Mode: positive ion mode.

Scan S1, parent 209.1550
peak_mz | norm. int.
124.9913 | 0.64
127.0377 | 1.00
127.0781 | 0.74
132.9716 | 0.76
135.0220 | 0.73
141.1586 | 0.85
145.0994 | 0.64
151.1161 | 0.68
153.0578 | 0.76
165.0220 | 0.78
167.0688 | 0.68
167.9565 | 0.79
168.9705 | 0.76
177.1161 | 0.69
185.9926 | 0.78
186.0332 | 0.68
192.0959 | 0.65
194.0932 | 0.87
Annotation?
Best ion formula, uncertain: C13H21O2+. This scan alone may not settle the call. Some main peaks are unassigned, so the spectrum may be mixed. Retention 1.4 min.

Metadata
Species: Homo sapiens
Mass spectrometer: maXis
Preparation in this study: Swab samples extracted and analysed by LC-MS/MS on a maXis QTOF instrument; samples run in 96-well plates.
Material: skin of right hand
Study: Amazon skin and environmental samples
